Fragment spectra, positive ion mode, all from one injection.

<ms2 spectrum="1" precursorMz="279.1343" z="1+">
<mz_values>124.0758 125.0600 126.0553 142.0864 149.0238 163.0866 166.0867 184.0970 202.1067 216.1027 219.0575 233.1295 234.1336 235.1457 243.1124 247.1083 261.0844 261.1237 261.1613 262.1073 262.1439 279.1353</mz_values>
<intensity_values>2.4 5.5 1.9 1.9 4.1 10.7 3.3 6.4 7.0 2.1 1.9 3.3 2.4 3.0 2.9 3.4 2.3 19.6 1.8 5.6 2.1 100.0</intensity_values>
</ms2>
Ion C14H19N2O4+, likely [M+H]+ of C14H18N2O4; structure open. tR 162 s.

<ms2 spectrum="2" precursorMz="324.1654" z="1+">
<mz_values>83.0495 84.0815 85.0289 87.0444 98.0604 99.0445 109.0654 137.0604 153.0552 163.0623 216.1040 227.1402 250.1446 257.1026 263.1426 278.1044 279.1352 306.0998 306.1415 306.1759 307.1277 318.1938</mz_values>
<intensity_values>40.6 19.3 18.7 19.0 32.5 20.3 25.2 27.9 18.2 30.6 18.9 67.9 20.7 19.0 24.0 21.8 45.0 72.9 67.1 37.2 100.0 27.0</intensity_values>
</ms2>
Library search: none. No formula scored well. By mass alone: 109.0654 C7H9O+, 99.0445 C5H7O2+, 98.0604 C5H8NO+, 87.0444 C4H7O2+, 85.0289 C4H5O2+, 83.0495 C5H7O+. tR 164 s.

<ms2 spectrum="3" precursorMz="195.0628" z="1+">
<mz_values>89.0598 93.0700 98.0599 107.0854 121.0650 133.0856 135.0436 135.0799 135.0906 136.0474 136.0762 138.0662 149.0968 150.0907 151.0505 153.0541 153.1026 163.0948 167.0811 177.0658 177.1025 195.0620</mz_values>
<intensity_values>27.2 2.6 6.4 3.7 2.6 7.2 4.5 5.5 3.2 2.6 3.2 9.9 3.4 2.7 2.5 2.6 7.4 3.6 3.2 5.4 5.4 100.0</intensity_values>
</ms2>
Ion C8H12NaO4+, likely [M+Na]+ of C8H12O4; structure open. tR 171 s.

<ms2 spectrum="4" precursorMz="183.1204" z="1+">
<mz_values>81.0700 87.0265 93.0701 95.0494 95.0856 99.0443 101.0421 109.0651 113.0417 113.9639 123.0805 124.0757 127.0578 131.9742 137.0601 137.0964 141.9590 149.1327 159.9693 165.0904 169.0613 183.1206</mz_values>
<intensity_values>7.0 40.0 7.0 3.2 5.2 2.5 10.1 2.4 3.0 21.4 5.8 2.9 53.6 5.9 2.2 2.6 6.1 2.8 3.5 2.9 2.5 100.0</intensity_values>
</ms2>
Ion formula probably C11H19S+. tR 174 s.

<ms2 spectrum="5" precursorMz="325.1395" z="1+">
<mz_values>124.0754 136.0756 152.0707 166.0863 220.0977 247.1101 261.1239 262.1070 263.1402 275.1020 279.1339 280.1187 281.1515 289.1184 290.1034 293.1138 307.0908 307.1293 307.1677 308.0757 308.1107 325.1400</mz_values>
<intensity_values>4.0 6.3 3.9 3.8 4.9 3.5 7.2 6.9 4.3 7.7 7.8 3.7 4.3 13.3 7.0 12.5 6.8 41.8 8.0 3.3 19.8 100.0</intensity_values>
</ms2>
Ion C15H21N2O6+, likely [M+H]+ of C15H20N2O6; structure open. tR 181 s.

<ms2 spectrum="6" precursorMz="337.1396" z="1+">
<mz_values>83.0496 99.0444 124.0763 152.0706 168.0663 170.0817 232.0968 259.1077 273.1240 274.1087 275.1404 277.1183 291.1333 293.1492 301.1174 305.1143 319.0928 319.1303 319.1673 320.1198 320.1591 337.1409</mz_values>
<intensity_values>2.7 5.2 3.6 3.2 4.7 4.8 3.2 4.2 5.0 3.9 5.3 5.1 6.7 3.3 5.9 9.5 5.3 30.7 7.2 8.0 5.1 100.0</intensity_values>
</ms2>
The ion is C16H21N2O6+. tR 196 s.

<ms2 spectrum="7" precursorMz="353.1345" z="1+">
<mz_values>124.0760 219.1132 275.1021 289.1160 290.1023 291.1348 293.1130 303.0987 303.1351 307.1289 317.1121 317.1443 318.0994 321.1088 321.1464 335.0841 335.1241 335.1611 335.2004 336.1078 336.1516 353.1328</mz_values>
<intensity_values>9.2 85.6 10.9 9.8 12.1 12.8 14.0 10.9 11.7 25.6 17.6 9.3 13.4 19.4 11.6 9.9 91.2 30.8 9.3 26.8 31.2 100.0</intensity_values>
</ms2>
Ion formula probably C16H21N2O7+. A better scan would help confirm this. tR 196 s.

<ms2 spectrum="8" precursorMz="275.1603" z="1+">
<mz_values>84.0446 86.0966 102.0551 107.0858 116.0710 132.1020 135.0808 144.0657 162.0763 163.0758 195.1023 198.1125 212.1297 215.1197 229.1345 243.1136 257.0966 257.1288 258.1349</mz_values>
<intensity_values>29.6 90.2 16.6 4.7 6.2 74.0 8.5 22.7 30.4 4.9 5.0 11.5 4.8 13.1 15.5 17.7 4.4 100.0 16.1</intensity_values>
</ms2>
Ion C12H23N2O5+, likely [M+H]+ of C12H22N2O5; structure open. Class: Carboxylic acids and derivatives. tR 197 s.

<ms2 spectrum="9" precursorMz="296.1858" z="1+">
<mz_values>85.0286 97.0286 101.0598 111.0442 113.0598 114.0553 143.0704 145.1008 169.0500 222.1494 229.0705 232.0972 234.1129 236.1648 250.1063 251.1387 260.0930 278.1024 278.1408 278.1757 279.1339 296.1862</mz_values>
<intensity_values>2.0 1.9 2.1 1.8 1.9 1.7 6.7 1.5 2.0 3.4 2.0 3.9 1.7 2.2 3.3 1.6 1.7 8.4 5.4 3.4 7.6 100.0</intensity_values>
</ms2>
Ion formula probably C16H26NO4+. A better scan would help confirm this. tR 198 s.

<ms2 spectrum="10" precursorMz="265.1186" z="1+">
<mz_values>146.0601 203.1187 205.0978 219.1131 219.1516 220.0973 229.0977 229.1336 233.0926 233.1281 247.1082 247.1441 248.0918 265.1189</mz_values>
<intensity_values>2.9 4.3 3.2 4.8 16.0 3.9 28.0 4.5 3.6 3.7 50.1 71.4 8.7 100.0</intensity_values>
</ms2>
The ion is C13H17N2O4+. tR 199 s.

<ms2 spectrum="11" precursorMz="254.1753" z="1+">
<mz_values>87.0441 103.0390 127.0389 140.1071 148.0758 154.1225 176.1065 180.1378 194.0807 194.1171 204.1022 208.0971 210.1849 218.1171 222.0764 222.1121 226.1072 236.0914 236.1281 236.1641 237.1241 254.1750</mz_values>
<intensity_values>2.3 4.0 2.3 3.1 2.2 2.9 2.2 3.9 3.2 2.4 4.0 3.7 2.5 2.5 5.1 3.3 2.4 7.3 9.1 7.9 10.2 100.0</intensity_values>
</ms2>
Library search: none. No formula scored well. Mass differences fit H2O to 236.1641, CO2 to 210.1849. By mass alone: 154.1225 C9H16NO+, 140.1071 C8H14NO+, 127.0389 C6H7O3+, 103.0390 C4H7O3+, 87.0441 C4H7O2+. tR 200 s.

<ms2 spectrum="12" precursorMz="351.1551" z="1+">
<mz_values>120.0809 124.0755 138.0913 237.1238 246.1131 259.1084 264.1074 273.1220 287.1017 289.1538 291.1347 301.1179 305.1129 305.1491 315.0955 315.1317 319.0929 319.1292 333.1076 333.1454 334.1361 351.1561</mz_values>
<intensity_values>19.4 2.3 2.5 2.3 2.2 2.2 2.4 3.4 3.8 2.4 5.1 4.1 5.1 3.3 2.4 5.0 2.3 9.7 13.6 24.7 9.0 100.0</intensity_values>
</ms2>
Ion C17H23N2O6+, likely [M+H]+ of C17H22N2O6; structure open. tR 203 s.
Chance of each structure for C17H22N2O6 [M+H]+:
- NC1C2C(CC(=O)O)OCC=C3CN4CCC1(C(=O)C(=O)O)C4CC32 (0.12)
- not listed (0.88)

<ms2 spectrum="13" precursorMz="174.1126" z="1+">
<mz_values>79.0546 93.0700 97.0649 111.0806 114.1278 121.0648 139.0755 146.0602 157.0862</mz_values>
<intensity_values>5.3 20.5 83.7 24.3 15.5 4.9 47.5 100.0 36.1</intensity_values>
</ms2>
Ion C8H16NO3+, likely [M+NH4]+ of C8H12O3; structure open. tR 204 s.

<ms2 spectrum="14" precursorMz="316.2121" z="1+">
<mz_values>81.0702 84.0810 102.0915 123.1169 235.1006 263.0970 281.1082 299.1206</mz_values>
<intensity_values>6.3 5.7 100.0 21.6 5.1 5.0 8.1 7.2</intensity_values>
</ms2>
Ion C16H30NO5+, likely [M+H]+ of C16H29NO5; structure open. tR 206 s.

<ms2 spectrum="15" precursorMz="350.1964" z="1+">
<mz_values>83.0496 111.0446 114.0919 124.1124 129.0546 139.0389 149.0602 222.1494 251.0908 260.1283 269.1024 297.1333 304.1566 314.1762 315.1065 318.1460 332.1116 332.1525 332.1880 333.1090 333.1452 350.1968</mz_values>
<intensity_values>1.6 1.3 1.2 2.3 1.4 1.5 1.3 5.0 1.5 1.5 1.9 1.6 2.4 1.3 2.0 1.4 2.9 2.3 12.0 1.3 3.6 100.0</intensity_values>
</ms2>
Ion formula probably C19H28NO5+. A better scan would help confirm this. tR 207 s.

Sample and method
MS platform: Q Exactive
Preparation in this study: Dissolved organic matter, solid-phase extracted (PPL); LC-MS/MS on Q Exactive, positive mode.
Study design: Dissolved organic matter samples were analysed by LC-MS/MS as part of an inter-laboratory comparison. Sample types appear to be A, M and mixtures of A with M at different proportions, with triplicate runs.
Method: Q Exactive, positive mode, MS2
Material: dissolved organic matter
Title: DOM Interlab-LCMS Lab1
